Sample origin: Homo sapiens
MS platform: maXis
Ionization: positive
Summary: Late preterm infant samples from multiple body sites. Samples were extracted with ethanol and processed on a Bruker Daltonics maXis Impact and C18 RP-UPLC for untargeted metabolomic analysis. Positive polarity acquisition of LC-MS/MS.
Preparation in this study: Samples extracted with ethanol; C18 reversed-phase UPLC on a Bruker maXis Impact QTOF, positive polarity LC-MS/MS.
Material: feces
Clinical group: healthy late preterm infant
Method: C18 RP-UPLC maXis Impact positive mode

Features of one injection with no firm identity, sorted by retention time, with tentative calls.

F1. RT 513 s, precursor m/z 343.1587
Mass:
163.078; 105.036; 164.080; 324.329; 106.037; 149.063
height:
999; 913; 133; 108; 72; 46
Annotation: Ion formula probably C20H23O5+. A better scan would help confirm this. Much of the strong signal is not assigned to this ion.

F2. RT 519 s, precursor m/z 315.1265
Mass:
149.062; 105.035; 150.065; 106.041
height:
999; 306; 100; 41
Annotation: Likely Diethylene glycol dibenzoate, O=C(OCCOCCOC(=O)c1ccccc1)c1ccccc1 or a close isomer (C18H18O5, [M+H]+).
Annotated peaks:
- 105.035 C7H5O+
- 149.062 C9H9O2+
Structure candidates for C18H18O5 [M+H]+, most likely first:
- 0.45 Diethylene glycol dibenzoate, O=C(OCCOCCOC(=O)c1ccccc1)c1ccccc1
- 0.55 other

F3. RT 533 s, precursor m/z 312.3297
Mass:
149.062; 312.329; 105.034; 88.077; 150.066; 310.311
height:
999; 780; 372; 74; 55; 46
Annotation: The ion is C20H42NO+. A better scan would help confirm this.

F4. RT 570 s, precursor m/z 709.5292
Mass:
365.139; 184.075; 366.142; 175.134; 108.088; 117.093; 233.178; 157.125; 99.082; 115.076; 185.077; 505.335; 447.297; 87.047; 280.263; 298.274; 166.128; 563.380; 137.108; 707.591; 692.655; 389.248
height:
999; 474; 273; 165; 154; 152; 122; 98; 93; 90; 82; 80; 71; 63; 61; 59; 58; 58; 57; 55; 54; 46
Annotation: By mass alone: 137.108 C8H13N2+, 117.093 C6H13O2+. No confident formula. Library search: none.

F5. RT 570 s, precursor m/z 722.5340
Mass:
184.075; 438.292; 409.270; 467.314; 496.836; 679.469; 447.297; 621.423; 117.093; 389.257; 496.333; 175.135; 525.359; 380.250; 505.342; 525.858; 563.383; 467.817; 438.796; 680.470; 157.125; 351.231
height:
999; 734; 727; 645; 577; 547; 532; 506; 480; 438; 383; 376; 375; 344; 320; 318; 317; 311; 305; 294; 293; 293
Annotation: By mass alone: 157.125 C9H17O2+. No confident formula. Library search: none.

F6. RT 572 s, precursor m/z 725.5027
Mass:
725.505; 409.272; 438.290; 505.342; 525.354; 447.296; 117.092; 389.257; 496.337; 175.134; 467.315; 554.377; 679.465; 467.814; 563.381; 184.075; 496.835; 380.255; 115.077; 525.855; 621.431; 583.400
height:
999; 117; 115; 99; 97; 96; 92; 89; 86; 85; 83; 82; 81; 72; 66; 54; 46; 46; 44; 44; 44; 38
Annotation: Losses from the precursor: C2H6O to 679.465. By mass alone: 115.077 C6H11O2+. No confident formula. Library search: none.

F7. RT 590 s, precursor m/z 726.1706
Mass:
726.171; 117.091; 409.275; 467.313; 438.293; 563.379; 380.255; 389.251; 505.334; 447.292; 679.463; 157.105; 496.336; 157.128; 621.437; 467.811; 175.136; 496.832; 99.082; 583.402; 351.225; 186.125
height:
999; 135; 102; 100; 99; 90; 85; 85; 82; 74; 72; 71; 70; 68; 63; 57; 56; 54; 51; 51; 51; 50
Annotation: By mass alone: 99.082 C6H11O+. No confident formula. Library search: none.

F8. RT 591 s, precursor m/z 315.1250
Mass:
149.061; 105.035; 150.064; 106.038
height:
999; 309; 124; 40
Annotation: Likely Diethylene glycol dibenzoate, O=C(OCCOCCOC(=O)c1ccccc1)c1ccccc1 or a close isomer (C18H18O5, [M+H]+).
Annotated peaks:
- 105.035 C7H5O+
- 149.061 C9H9O2+
Structure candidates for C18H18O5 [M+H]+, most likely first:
- 0.42 Diethylene glycol dibenzoate, O=C(OCCOCCOC(=O)c1ccccc1)c1ccccc1
- 0.58 other

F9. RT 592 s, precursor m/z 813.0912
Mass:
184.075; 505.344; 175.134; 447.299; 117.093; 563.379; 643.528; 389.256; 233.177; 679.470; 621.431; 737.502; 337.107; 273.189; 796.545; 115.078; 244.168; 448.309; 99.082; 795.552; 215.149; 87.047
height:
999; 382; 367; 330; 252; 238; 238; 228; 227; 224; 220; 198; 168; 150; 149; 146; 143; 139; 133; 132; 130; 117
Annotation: By mass alone: 99.082 C6H11O+. No confident formula. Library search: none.

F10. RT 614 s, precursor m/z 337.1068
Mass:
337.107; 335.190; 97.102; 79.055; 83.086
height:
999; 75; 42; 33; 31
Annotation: Ion formula probably C18H18NaO5+. A better scan would help confirm this.
Annotated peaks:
- 79.055 C6H7+
- 83.086 C6H11+
- 97.102 C7H13+
- 337.107 C18H18NaO5+ (precursor)

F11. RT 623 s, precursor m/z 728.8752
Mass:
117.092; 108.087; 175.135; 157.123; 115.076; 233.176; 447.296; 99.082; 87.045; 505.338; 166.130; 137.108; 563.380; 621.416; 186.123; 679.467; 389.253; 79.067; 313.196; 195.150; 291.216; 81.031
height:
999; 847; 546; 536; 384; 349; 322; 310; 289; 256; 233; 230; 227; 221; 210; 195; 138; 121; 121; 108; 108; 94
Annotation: By mass alone: 137.108 C8H13N2+, 99.082 C6H11O+, 87.045 C4H7O2+. No confident formula. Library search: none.

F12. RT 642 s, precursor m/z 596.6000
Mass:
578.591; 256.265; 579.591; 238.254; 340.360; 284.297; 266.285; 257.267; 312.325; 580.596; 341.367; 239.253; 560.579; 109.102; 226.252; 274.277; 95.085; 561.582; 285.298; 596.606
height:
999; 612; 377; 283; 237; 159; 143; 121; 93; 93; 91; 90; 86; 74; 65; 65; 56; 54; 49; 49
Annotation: Tentatively the lipid Cer 38:0;O2 (C38H77NO3, [M+H]+).
Annotated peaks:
- 95.085 C7H11+
- 109.102 C8H13+
- 238.254 C16H32N+
- 256.265 C16H34NO+
- 266.285 C18H36N+
- 274.277 C16H36NO2+
- 284.297 C18H38NO+
- 340.360 C22H46NO+
- 560.579 C38H74NO+ (2 H2O lost)
- 578.591 C38H76NO2+ (H2O lost)
- 596.606 C38H78NO3+ (precursor)

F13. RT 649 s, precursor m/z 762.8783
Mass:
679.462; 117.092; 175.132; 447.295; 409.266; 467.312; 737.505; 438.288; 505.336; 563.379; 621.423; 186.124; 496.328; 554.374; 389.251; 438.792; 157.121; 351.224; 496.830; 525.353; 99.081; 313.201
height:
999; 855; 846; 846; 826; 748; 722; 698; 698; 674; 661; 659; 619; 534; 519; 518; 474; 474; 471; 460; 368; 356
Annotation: No confident formula. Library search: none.

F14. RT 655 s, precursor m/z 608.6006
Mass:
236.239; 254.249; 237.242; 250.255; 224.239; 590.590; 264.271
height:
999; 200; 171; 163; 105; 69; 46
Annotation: Tentatively the lipid Cer 39:1;O2 (C39H77NO3, [M+H]+).
Annotated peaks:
- 224.239 C15H30N+
- 236.239 C16H30N+
- 250.255 C17H32N+
- 254.249 C16H32NO+
- 264.271 C18H34N+
- 590.590 C39H76NO2+ (H2O lost)

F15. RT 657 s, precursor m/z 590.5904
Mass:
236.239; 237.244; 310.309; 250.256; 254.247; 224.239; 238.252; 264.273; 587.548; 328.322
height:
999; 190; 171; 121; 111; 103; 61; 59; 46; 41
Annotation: C39H76NO2+; most likely C39H77NO3 as [M+H-H2O]+. No structure assigned. A better scan would help confirm this.
Annotated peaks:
- 224.239 C15H30N+
- 236.239 C16H30N+
- 250.256 C17H32N+
- 328.322 C20H42NO2+

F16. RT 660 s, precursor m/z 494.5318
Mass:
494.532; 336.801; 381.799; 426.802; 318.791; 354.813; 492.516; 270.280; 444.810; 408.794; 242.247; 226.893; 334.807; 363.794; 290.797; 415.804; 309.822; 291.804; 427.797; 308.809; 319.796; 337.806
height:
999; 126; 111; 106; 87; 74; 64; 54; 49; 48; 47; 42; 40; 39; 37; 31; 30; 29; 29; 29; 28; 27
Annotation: Likely inorganic or metal-containing ion.

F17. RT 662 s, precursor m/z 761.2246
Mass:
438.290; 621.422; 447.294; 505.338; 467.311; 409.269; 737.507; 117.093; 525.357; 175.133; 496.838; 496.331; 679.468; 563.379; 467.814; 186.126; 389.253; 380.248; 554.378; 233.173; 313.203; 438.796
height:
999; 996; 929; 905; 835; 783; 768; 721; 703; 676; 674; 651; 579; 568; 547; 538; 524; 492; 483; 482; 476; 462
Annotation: By mass alone: 117.093 C6H13O2+. No confident formula. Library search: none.

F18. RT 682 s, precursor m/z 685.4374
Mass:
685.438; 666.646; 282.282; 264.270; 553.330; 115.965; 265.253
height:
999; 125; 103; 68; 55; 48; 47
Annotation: Ion formula probably C42H63NaO4P+. Another ion of the same compound would help confirm this.

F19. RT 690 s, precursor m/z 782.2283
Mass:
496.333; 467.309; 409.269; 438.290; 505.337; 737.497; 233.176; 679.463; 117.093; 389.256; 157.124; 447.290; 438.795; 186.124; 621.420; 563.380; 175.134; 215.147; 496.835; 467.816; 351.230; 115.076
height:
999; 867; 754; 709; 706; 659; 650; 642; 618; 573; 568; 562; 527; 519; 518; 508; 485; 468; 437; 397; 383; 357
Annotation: By mass alone: 117.093 C6H13O2+. No confident formula. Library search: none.

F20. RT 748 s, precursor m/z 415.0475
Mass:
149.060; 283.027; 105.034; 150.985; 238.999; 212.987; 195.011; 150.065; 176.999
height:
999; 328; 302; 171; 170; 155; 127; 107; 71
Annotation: Formula candidates: C18H16NaO8S+, score 0.13. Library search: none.
